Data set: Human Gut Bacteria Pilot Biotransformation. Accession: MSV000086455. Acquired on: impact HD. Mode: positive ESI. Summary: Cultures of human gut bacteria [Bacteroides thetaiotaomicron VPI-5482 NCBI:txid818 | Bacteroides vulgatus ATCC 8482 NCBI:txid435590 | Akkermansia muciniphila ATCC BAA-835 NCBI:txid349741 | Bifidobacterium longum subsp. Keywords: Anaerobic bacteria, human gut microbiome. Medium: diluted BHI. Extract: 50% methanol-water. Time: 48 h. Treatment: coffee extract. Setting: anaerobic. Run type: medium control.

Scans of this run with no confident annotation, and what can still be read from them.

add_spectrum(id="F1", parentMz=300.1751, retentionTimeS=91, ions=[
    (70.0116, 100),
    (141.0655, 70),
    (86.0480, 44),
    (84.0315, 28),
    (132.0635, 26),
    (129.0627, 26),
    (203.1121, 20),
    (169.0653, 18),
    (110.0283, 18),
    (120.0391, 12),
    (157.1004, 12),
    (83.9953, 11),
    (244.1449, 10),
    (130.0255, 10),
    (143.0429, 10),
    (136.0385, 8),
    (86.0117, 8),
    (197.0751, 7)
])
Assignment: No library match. No formula scored well. Low-mass fragments fit 141.0655 C6H9N2O2+.

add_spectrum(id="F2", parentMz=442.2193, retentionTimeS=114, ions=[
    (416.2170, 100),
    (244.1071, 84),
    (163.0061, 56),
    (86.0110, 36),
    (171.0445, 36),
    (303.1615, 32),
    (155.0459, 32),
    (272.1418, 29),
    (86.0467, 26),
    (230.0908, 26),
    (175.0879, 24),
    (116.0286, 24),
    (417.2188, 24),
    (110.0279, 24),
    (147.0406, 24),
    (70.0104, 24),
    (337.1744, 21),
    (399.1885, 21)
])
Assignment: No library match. No formula scored well.

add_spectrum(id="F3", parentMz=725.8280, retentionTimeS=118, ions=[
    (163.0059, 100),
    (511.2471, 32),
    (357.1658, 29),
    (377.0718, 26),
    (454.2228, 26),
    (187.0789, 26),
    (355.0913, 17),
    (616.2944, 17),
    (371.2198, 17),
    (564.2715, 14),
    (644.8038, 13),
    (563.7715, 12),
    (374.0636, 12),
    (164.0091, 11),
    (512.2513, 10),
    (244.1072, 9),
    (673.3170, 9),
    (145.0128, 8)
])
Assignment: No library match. No formula scored well. Mass differences fit C6H10O5 to 563.7715.

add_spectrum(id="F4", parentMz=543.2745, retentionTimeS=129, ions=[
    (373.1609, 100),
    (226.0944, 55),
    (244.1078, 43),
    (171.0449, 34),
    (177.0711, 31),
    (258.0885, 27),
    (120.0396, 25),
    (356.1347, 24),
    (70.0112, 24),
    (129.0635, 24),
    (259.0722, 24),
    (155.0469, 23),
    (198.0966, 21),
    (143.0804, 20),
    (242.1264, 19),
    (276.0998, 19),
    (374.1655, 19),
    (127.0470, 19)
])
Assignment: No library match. No formula scored well.

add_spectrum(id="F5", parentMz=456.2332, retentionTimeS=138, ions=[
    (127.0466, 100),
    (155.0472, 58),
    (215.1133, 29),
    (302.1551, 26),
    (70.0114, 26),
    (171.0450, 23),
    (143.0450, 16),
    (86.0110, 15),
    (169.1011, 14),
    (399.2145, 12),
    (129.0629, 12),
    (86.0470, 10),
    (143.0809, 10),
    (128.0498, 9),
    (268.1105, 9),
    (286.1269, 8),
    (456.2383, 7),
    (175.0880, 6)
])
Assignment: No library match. No formula scored well. Low-mass fragments fit 169.1011 C13H13+, 143.0809 C6H11N2O2+, 143.0450 C5H7N2O3+.

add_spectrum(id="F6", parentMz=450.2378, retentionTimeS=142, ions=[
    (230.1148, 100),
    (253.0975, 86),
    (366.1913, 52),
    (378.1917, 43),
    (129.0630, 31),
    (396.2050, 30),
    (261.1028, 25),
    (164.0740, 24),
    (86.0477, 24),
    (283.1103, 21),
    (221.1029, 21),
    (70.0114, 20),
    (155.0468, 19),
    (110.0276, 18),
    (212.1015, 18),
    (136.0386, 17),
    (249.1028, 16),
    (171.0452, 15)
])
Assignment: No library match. No formula scored well. Mass differences fit 3 H2O to 396.2050.

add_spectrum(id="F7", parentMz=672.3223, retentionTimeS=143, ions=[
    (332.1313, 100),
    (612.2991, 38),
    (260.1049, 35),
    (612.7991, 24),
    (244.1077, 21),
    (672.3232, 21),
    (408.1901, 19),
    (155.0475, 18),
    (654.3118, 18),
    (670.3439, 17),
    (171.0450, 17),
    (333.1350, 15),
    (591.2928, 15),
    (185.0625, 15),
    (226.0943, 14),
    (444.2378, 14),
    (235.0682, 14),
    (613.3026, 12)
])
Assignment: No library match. No formula scored well. Mass differences fit H2O to 654.3118, C2H4O2 to 612.2991.

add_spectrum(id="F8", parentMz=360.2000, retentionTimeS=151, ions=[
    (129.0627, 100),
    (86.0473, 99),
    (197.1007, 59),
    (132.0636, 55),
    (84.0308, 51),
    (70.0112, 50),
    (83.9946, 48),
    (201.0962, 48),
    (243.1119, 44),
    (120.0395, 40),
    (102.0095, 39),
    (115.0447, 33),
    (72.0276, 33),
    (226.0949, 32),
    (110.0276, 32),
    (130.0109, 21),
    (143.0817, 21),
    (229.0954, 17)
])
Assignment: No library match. No formula scored well.
